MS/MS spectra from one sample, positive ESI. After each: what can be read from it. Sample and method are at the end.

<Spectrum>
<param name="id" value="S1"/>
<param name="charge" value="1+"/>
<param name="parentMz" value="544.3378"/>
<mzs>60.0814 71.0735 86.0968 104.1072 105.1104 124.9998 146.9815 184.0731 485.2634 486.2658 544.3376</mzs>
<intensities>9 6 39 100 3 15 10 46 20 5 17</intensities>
<ann>"C3H10N+" "" "C5H12N+" "C5H14NO+" "" "" "C2H5NaO4P+" "" "C23H43NaO7P+ (C3H9N lost)" "" "C26H52NNaO7P+ precursor"</ann>
</Spectrum>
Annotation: Likely formula C26H52NO7P ([M+Na]+, ion C26H52NNaO7P+). (p = 0.81). It comes off at 178 s.

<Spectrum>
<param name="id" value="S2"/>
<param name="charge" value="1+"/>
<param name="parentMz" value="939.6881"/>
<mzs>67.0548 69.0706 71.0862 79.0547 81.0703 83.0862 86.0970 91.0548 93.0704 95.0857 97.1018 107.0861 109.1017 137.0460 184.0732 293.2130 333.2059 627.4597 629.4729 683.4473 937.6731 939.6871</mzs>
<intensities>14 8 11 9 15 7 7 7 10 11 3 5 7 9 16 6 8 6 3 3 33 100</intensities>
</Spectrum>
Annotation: Small ions: 109.1017 C8H13+, 107.0861 C8H11+, 97.1018 C7H13+, 95.0857 C7H11+, 93.0704 C7H9+, 91.0548 C7H7+, 86.0970 C5H12N+, 83.0862 C6H11+, 81.0703 C6H9+, 79.0547 C6H7+, 71.0862 C5H11+, 69.0706 C5H9+, 67.0548 C5H7+. It comes off at 267 s.

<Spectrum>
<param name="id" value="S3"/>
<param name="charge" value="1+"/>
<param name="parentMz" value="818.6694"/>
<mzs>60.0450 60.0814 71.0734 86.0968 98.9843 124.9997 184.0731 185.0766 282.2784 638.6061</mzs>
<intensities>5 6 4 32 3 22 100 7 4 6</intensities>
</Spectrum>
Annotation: Small ions: 86.0968 C5H12N+, 60.0814 C3H10N+, 60.0450 C2H6NO+. It comes off at 249 s.

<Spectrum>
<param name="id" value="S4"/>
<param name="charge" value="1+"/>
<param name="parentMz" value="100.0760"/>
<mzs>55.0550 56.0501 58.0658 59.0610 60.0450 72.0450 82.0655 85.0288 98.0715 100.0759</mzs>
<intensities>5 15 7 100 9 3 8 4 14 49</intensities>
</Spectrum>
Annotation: The ion is C5H10NO+. Some main peaks are unassigned, so the spectrum may be mixed. It comes off at 249 s.

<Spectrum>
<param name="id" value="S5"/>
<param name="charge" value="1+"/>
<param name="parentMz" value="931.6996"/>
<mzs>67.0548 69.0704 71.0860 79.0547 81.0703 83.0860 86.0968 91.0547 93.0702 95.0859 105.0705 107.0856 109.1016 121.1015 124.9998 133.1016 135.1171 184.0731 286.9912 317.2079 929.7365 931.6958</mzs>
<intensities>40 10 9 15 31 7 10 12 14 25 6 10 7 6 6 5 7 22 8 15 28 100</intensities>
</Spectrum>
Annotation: Small ions: 135.1171 C10H15+, 133.1016 C10H13+, 121.1015 C9H13+, 109.1016 C8H13+, 107.0856 C8H11+, 105.0705 C8H9+, 95.0859 C7H11+, 93.0702 C7H9+, 91.0547 C7H7+, 86.0968 C5H12N+, 83.0860 C6H11+, 81.0703 C6H9+, 79.0547 C6H7+, 71.0860 C5H11+, 69.0704 C5H9+, 67.0548 C5H7+. It comes off at 288 s.

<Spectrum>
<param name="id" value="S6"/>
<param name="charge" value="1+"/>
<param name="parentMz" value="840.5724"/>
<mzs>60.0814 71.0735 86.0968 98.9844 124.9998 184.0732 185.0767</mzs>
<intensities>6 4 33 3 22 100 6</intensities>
<ann>"C3H10N+" "" "C5H12N+" "" "C2H6O4P+" "C5H15NO4P+" ""</ann>
</Spectrum>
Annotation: Best ion formula, uncertain: C46H83NO10P+. This ion alone may not settle the call. (p = 0.53). It comes off at 204 s.

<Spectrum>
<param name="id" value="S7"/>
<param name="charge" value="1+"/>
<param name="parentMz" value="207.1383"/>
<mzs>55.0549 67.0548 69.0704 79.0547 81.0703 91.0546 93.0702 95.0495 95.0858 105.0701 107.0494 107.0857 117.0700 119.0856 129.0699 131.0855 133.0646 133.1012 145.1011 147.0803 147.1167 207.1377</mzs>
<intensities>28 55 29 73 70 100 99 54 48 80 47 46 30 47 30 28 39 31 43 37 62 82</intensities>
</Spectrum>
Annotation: Losses from the precursor: C2H4O2 to 147.1167. Small ions: 147.1167 C11H15+, 145.1011 C11H13+, 133.1012 C10H13+, 131.0855 C10H11+, 119.0856 C9H11+, 117.0700 C9H9+, 107.0857 C8H11+, 107.0494 C7H7O+, 105.0701 C8H9+, 95.0858 C7H11+, 95.0495 C6H7O+, 93.0702 C7H9+, 91.0546 C7H7+, 81.0703 C6H9+, 79.0547 C6H7+, 69.0704 C5H9+, 67.0548 C5H7+, 55.0549 C4H7+. It comes off at 161 s.

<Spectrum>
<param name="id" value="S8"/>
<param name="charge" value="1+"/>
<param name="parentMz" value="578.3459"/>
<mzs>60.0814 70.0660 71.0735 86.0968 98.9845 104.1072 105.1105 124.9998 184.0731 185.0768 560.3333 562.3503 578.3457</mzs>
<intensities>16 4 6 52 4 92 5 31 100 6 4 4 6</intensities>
<ann>"C3H10N+" "" "" "C5H12N+" "H4O4P+" "C5H14NO+" "" "C2H6O4P+" "C5H15NO4P+" "" "C28H51NO8P+ (H2O lost)" "" "C28H53NO9P+ precursor"</ann>
</Spectrum>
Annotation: Probably PC 20:2;O, C28H52NO9P, as [M+H]+. (p = 0.82). It comes off at 160 s.

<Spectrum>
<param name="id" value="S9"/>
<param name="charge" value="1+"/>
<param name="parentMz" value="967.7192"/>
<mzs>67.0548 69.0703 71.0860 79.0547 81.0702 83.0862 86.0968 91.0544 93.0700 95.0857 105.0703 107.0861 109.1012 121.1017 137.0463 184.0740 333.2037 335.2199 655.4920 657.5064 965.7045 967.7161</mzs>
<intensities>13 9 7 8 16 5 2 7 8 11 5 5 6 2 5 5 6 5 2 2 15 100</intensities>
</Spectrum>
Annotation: Small ions: 121.1017 C9H13+, 109.1012 C8H13+, 107.0861 C8H11+, 105.0703 C8H9+, 95.0857 C7H11+, 93.0700 C7H9+, 91.0544 C7H7+, 86.0968 C5H12N+, 83.0862 C6H11+, 81.0702 C6H9+, 79.0547 C6H7+, 71.0860 C5H11+, 69.0703 C5H9+, 67.0548 C5H7+. It comes off at 279 s.

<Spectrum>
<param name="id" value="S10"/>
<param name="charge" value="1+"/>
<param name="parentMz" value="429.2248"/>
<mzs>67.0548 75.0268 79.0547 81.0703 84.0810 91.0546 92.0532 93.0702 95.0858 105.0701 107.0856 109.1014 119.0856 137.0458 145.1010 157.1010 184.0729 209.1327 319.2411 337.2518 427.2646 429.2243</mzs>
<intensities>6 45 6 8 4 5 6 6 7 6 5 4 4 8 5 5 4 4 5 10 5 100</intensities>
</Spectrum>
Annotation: Tentative formulas, best first: C21H37N2O3S2+ (92% of fragment height). Small ions: 157.1010 C12H13+, 145.1010 C11H13+, 119.0856 C9H11+, 109.1014 C8H13+, 107.0856 C8H11+, 105.0701 C8H9+, 95.0858 C7H11+, 93.0702 C7H9+, 91.0546 C7H7+, 84.0810 C5H10N+, 81.0703 C6H9+, 79.0547 C6H7+, 67.0548 C5H7+. It comes off at 165 s.

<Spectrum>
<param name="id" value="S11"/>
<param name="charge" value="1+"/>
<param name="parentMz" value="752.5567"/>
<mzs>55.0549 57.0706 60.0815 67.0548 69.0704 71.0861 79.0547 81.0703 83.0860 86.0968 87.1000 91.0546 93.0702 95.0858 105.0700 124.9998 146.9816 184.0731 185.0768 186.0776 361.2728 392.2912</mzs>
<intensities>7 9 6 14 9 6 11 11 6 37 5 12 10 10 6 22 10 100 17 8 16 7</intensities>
<ann>"C4H7+" "C4H9+" "C3H10N+" "C5H7+" "C5H9+" "C5H11+" "C6H7+" "C6H9+" "C6H11+" "C5H12N+" "" "C7H7+" "C7H9+" "C7H11+" "C8H9+" "C2H6O4P+" "" "C5H15NO4P+" "" "" "C23H37O3+" "C20H43NO4P+"</ann>
</Spectrum>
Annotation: Best ion formula, uncertain: C43H79NO7P+. It comes off at 204 s.

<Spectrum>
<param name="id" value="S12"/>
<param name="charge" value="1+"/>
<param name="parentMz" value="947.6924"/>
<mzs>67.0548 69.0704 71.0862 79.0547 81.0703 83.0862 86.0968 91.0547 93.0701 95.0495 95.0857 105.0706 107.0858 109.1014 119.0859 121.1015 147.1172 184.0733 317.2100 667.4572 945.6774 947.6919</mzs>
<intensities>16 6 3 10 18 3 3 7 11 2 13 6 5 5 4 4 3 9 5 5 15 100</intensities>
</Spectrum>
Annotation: Small ions: 147.1172 C11H15+, 121.1015 C9H13+, 119.0859 C9H11+, 109.1014 C8H13+, 107.0858 C8H11+, 105.0706 C8H9+, 95.0857 C7H11+, 95.0495 C6H7O+, 93.0701 C7H9+, 91.0547 C7H7+, 86.0968 C5H12N+, 83.0862 C6H11+, 81.0703 C6H9+, 79.0547 C6H7+, 71.0862 C5H11+, 69.0704 C5H9+, 67.0548 C5H7+. It comes off at 271 s.

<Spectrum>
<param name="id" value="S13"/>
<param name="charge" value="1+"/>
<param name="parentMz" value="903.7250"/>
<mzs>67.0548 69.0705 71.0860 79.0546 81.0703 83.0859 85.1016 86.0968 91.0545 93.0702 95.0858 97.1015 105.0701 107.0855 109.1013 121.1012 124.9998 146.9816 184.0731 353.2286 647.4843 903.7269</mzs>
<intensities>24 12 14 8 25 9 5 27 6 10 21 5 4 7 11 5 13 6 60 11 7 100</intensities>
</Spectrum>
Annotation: Small ions: 121.1012 C9H13+, 109.1013 C8H13+, 107.0855 C8H11+, 105.0701 C8H9+, 97.1015 C7H13+, 95.0858 C7H11+, 93.0702 C7H9+, 91.0545 C7H7+, 86.0968 C5H12N+, 85.1016 C6H13+, 83.0859 C6H11+, 81.0703 C6H9+, 79.0546 C6H7+, 71.0860 C5H11+, 69.0705 C5H9+, 67.0548 C5H7+. It comes off at 302 s.

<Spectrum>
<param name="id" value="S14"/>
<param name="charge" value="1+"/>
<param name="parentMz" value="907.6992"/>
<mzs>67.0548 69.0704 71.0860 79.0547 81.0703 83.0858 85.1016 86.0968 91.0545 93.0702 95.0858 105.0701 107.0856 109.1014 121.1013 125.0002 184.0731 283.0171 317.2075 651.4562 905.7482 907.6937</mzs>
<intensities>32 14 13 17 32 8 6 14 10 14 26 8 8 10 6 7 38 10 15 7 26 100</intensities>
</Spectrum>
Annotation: Small ions: 121.1013 C9H13+, 109.1014 C8H13+, 107.0856 C8H11+, 105.0701 C8H9+, 95.0858 C7H11+, 93.0702 C7H9+, 91.0545 C7H7+, 86.0968 C5H12N+, 85.1016 C6H13+, 83.0858 C6H11+, 81.0703 C6H9+, 79.0547 C6H7+, 71.0860 C5H11+, 69.0704 C5H9+, 67.0548 C5H7+. It comes off at 300 s.

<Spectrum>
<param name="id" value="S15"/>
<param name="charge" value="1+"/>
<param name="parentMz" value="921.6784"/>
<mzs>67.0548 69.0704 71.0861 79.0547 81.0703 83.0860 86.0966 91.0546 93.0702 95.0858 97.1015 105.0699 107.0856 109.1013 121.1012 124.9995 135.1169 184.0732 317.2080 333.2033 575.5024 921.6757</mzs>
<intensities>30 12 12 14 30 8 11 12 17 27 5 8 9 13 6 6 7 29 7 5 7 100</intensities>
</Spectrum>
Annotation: Small ions: 135.1169 C10H15+, 121.1012 C9H13+, 109.1013 C8H13+, 107.0856 C8H11+, 105.0699 C8H9+, 97.1015 C7H13+, 95.0858 C7H11+, 93.0702 C7H9+, 91.0546 C7H7+, 86.0966 C5H12N+, 83.0860 C6H11+, 81.0703 C6H9+, 79.0547 C6H7+, 71.0861 C5H11+, 69.0704 C5H9+, 67.0548 C5H7+. It comes off at 289 s.

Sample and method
Sample origin: Mus musculus
Instrument: Q Exactive Plus
Time: 10 days of treatment
Treatment: benznidazole
Health: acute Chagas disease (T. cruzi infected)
Material: large intestine tissue
Intestine segment position: C
Data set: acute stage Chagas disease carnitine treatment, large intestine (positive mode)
